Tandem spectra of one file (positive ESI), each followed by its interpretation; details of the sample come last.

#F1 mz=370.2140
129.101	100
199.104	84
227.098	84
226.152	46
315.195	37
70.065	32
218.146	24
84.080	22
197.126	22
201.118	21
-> Low-mass fragments fit 70.065 C4H8N+. Possible markers: 70.065 (proline immonium). Formula: undetermined. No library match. RT = 3.2 min

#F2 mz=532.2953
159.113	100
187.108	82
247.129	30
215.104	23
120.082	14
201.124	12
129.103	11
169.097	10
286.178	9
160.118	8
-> Low-mass fragments fit 129.103 C6H13N2O+, 120.082 C8H10N+. Formula: undetermined. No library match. RT = 3.7 min

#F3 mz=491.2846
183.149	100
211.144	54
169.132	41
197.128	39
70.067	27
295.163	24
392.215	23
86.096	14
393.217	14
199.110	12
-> Likely formula C25H38N4O6 ([M+H]+, ion C25H39N4O6+). RT = 3.5 min

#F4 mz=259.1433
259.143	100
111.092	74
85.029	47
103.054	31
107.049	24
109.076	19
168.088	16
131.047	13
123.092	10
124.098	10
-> Low-mass fragments fit 123.092 C7H11N2+, 111.092 C6H11N2+, 109.076 C6H9N2+, 103.054 C8H7+, 85.029 C4H5O2+. Tentative formulas, best first: C15H19N2O2+ 0.18. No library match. RT = 3.5 min

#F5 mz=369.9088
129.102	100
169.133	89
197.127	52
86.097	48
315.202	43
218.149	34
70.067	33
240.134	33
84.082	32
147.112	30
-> Low-mass fragments fit 86.097 C5H12N+, 84.082 C5H10N+. Possible markers: 86.097 (leucine or isoleucine immonium), 84.082 (lysine or pipecolate immonium). Formula: undetermined. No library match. RT = 3.6 min

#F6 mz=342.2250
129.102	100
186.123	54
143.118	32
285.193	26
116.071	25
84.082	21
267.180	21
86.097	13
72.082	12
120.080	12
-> Low-mass fragments fit 116.071 C5H10NO2+, 86.097 C5H12N+. Formula: undetermined. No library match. RT = 3.4 min

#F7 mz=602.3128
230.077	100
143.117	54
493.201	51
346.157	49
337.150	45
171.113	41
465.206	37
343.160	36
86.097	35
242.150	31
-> Likely formula C25H43N7O10 ([M+H]+, ion C25H44N7O10+). This scan alone may not settle the call. RT = 3.6 min.
Peaks:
  m/z 86.097 C5H12N+
  m/z 171.113 C8H15N2O2+
  m/z 230.077 C6H10N6O4+•
  m/z 242.150 C9H18N6O2+•
  m/z 337.150 C14H25O9+
  m/z 346.157 C9H24N5O9+
  m/z 465.206 C17H31N5O10+•

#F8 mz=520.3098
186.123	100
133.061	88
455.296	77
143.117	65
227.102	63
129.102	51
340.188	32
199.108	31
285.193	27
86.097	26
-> Low-mass fragments fit 86.097 C5H12N+. Possible markers: 86.097 (leucine or isoleucine immonium). Formula: undetermined. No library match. RT = 3.7 min

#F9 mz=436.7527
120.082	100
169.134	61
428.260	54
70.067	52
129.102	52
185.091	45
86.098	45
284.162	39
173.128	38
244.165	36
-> Low-mass fragments fit 120.082 C8H10N+, 86.098 C5H12N+. Possible markers: 120.082 (phenylalanine immonium), 86.098 (leucine or isoleucine immonium). Formula: undetermined. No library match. RT = 3.8 min

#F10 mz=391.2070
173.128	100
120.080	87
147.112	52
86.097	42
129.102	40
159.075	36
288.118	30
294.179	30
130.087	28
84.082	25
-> Low-mass fragments fit 86.097 C5H12N+. Possible markers: 86.097 (leucine or isoleucine immonium). Formula: undetermined. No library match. RT = 3.3 min

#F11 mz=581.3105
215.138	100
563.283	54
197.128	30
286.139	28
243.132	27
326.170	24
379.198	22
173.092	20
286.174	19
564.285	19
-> Low-mass fragments fit 173.092 C7H13N2O3+. Formula: undetermined. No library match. RT = 3.6 min

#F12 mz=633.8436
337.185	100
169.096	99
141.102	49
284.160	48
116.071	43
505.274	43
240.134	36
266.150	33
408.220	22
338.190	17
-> Low-mass fragments fit 116.071 C5H10NO2+. Formula: undetermined. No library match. RT = 3.5 min

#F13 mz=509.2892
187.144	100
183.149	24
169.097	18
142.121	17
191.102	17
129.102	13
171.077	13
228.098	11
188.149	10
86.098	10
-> Low-mass fragments fit 171.077 C7H11N2O3+. Formula: undetermined. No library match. RT = 3.4 min

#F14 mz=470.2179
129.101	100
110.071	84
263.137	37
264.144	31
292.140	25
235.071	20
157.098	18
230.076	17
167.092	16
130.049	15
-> Low-mass fragments fit 157.098 C7H13N2O2+, 110.071 C5H8N3+. Possible markers: 110.071 (histidine immonium). Formula: undetermined. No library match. RT = 3.4 min

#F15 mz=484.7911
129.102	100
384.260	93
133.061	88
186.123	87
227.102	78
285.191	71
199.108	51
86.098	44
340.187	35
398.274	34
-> Formula: undetermined. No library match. RT = 3.7 min

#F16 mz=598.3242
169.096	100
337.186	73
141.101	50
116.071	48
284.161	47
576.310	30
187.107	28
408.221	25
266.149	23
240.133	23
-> Low-mass fragments fit 116.071 C5H10NO2+. Formula: undetermined. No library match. RT = 3.4 min

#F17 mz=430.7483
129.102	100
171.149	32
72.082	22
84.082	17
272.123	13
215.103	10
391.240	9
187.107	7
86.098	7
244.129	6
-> Low-mass fragments fit 86.098 C5H12N+, 84.082 C5H10N+. Possible markers: 84.082 (lysine or pipecolate immonium). Formula: undetermined. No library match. RT = 3.8 min

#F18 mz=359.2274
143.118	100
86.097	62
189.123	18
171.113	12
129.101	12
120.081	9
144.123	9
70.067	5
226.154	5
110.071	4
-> Best ion formula, uncertain: C16H31N4O5+. This scan alone may not settle the call. RT = 3.3 min.
Peaks:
  m/z 86.097 C5H12N+
  m/z 120.081 C8H10N+
  m/z 143.118 C7H15N2O+
  m/z 171.113 C8H15N2O2+

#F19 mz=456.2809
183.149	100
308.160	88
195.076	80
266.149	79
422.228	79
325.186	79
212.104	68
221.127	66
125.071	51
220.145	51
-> Likely formula C21H37N5O6 ([M+H]+, ion C21H38N5O6+). This scan alone may not settle the call. RT = 3.7 min.
Peaks:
  m/z 125.071 C6H9N2O+
  m/z 195.076 C7H9N5O2+•
  m/z 212.104 C9H14N3O3+
  m/z 220.145 C12H18N3O+

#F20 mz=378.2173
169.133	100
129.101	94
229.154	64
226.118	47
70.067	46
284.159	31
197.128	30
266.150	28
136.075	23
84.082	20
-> Low-mass fragments fit 84.082 C5H10N+. Possible markers: 84.082 (lysine or pipecolate immonium). Formula: undetermined. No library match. RT = 3.3 min

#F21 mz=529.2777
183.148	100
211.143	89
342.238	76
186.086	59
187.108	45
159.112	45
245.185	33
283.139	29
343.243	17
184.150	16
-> Best ion formula, uncertain: C26H37N6O6+. RT = 3.7 min.
Peaks:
  m/z 187.108 C8H15N2O3+

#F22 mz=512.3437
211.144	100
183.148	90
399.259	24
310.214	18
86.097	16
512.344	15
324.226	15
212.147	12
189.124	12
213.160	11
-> Low-mass fragments fit 86.097 C5H12N+. Possible markers: 86.097 (leucine or isoleucine immonium). Formula: undetermined. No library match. RT = 3.8 min

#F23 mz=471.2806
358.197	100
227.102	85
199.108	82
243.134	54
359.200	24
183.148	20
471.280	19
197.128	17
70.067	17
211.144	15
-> Formula: undetermined. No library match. RT = 3.8 min

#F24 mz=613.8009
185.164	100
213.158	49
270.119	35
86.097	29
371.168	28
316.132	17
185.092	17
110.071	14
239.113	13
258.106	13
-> Low-mass fragments fit 110.071 C5H8N3+, 86.097 C5H12N+. Possible markers: 86.097 (leucine or isoleucine immonium). Formula: undetermined. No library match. RT = 3.3 min

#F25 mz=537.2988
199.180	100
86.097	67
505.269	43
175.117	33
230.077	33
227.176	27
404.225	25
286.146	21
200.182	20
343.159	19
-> Low-mass fragments fit 86.097 C5H12N+. Formula: undetermined. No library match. RT = 3.4 min

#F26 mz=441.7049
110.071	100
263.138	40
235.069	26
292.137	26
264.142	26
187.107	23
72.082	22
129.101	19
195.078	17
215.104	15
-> Low-mass fragments fit 72.082 C4H10N+. Formula: undetermined. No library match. RT = 3.3 min

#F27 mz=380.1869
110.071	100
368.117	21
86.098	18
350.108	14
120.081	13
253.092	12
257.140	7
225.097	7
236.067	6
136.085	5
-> Low-mass fragments fit 120.081 C8H10N+, 110.071 C5H8N3+. Possible markers: 110.071 (histidine immonium). Formula: undetermined. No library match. RT = 3.8 min

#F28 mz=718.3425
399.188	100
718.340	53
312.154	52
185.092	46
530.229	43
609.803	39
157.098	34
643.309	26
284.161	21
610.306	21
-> Low-mass fragments fit 157.098 C7H13N2O2+. Formula: undetermined. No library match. RT = 3.8 min

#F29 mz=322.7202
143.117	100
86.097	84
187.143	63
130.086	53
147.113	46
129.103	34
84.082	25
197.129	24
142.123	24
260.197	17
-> Low-mass fragments fit 86.097 C5H12N+. Possible markers: 86.097 (leucine or isoleucine immonium). Formula: undetermined. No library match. RT = 3.7 min

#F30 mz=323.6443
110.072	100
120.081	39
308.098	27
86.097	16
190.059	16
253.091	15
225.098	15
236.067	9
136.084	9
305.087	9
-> Low-mass fragments fit 120.081 C8H10N+, 110.072 C5H8N3+, 86.097 C5H12N+. Possible markers: 120.081 (phenylalanine immonium), 110.072 (histidine immonium), 86.097 (leucine or isoleucine immonium). Formula: undetermined. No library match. RT = 3.6 min

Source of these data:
Source given for the study: food metagenome
Mass spectrometer: maXis
Preparation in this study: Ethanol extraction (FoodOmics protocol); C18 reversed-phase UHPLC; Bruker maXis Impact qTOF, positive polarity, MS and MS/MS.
Material: beef
Method: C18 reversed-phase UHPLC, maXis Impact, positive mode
Extract: ethanol
Study: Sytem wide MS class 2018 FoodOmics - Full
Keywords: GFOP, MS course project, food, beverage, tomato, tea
